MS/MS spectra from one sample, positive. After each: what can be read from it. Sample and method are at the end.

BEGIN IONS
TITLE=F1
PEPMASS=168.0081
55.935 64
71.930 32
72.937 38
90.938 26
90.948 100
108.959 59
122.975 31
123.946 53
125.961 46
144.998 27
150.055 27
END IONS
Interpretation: Likely inorganic or metal-containing ion. Confidence 0.80. Observed at 4.0 min. CE 40.

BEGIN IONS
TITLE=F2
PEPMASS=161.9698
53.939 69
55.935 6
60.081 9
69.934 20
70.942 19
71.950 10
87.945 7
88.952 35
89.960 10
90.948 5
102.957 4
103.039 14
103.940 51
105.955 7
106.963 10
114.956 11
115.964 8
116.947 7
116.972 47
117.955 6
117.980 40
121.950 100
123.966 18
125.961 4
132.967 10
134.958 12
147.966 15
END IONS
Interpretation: Likely inorganic or metal-containing ion. Confidence 0.80. Observed at 3.6 min. CE 40.

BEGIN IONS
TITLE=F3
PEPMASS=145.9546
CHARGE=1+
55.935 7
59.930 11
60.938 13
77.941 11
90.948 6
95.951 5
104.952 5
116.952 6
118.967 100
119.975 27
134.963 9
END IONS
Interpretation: Likely inorganic or metal-containing ion. Confidence 0.80. Observed at 3.9 min. CE 40.

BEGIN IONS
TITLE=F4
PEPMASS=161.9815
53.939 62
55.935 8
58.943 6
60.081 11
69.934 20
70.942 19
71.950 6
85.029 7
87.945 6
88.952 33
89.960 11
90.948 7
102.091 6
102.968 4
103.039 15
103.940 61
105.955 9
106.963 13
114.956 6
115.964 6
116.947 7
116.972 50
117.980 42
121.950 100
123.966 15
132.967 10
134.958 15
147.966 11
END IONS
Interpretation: Likely inorganic or metal-containing ion. Confidence 0.80. The spectrum may be mixed. Observed at 4.1 min. CE 40.

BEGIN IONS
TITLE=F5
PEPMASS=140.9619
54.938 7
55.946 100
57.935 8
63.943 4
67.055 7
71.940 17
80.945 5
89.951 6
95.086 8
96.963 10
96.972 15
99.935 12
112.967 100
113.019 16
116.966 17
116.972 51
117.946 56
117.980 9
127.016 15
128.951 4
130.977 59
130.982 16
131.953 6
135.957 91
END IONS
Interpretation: Likely inorganic or metal-containing ion. Confidence 0.80. Observed at 3.9 min. CE 40.

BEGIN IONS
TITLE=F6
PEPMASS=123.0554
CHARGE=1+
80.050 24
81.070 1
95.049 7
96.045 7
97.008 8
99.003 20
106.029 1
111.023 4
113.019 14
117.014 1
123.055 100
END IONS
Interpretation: Likely Nicotinamide, NC(=O)c1cccnc1 (C6H6N2O, [M+H]+). Observed at 3.9 min. CE 40.

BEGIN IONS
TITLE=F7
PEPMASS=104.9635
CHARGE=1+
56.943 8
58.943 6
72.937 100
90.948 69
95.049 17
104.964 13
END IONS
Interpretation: Likely inorganic or metal-containing ion. Confidence 0.80. Observed at 3.9 min. CE 40.

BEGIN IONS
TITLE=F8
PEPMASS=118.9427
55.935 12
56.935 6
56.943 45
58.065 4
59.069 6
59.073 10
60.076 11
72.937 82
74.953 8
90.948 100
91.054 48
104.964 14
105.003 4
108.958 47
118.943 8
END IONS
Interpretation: Likely inorganic or metal-containing ion. Confidence 0.80. The spectrum may be mixed. Observed at 3.8 min. CE 40.

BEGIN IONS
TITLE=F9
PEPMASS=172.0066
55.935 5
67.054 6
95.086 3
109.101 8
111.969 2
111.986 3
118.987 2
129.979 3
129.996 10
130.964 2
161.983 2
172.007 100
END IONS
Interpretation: Composition C6H6NO3S+; not identified further. A better scan would help confirm this. Observed at 4.0 min. CE 40.

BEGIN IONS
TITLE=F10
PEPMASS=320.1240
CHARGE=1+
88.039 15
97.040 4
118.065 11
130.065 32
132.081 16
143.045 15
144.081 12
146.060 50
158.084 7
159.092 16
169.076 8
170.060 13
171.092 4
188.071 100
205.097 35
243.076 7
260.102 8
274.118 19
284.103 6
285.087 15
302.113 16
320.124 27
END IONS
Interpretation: Tentatively aspartyltryptophan, NC(CC(=O)O)C(=O)NC(Cc1c[nH]c2ccccc12)C(=O)O or a related isomer (C15H17N3O5, [M+H]+). Class: Carboxylic acids and derivatives. Confidence 0.54. Observed at 3.8 min. CE 40.
Structure candidates for C15H17N3O5 [M+H]+, most likely first: aspartyltryptophan, NC(CC(=O)O)C(=O)NC(Cc1c[nH]c2ccccc12)C(=O)O, p=54%; NC(CC(=O)NC(Cc1c[nH]c2ccccc12)C(=O)O)C(=O)O, p=4%; none of these, p=42%
Peak assignments: 88.039 = C3H6NO2+; 97.040 = C4H5N2O+; 118.065 = C8H8N+; 130.065 = C9H8N+ (loss of C6H10N2O5); 132.081 = C9H10N+ (loss of C6H8N2O5); 143.045 = C5H7N2O3+ (loss of C10H11NO2); 144.081 = C10H10N+ (loss of C5H8N2O5); 146.060 = C9H8NO+ (loss of C6H10N2O4); 159.092 = C10H11N2+ (loss of C5H7NO5); 169.076 = C11H9N2+ (loss of C4H9NO5); 170.060 = C11H8NO+ (loss of C4H10N2O4); 171.092 = C11H11N2+ (loss of C4H7NO5); 188.071 = C11H10NO2+ (loss of C4H8N2O3); 205.097 = C11H13N2O2+ (loss of C4H5NO3); 243.076 = C13H11N2O3+ (loss of C2H7NO2); 260.102 = C13H14N3O3+ (loss of C2H4O2); 274.118 = C14H16N3O3+ (loss of CH2O2); 284.103 = C15H14N3O3+ (loss of 2 H2O); 285.087 = C15H13N2O4+ (loss of H2O + NH3); 302.113 = C15H16N3O4+ (loss of H2O); 320.124 = C15H18N3O5+ (precursor)

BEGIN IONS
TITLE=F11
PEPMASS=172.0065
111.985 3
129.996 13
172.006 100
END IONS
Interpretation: C6H6NO3S+; most likely C6H5NO3S as [M+H]+. No structure assigned. Confidence 0.89. Observed at 3.9 min. CE 40.
Peak assignments: 111.985 = C4H2NOS+ (loss of C2H4O2); 129.996 = C4H4NO2S+ (loss of C2H2O); 172.006 = C6H6NO3S+ (precursor)

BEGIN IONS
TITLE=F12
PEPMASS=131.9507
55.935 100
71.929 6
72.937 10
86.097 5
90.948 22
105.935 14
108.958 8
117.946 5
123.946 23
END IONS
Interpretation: Likely inorganic or metal-containing ion. Confidence 0.80. Observed at 4.0 min. CE 40.

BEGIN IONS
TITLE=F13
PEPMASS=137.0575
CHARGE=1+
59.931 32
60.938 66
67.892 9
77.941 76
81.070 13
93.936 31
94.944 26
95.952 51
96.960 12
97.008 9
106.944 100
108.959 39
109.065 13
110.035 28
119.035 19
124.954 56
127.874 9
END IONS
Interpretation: Composition C6H10NaO2+; not identified further. Another ion of the same compound would help confirm this. Some main peaks are unassigned, so the spectrum may be mixed. Observed at 3.7 min. CE 40.

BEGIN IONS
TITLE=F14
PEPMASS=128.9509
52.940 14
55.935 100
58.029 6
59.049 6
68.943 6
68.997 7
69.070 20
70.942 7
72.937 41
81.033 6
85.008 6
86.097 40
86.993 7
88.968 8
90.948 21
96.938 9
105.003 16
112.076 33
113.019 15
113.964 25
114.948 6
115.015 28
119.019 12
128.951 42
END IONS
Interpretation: Likely inorganic or metal-containing ion. Confidence 0.80. Observed at 3.7 min. CE 40.

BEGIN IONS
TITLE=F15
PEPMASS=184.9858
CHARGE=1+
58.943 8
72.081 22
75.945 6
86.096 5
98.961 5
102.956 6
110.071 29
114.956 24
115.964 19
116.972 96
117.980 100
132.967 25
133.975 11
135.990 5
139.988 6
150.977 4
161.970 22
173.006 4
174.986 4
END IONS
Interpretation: Likely inorganic or metal-containing ion. Confidence 0.80. Observed at 3.8 min. CE 40.

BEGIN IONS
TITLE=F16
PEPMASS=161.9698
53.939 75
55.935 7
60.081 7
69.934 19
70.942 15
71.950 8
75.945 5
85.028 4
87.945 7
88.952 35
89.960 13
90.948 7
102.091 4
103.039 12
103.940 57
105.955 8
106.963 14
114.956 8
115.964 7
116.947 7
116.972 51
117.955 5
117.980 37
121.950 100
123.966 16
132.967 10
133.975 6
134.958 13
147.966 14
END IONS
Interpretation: Likely inorganic or metal-containing ion. Confidence 0.80. Observed at 4.1 min. CE 40.

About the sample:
Species: Mus musculus
Instrument: Thermo Q Exactive HF hybrid Orbitrap
Study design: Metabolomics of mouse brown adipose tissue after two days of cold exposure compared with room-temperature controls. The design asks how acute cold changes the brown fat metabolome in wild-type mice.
Sample metadata: genotype: wild type; treatment: cold exposure 4 C; material: brown adipose tissue; time: 2 days; method: positive mode, BEH C18
Project: Paracrine stimulation of brown adipose tissue vascularization by adipocyte O-GlcNAc signaling
Accession: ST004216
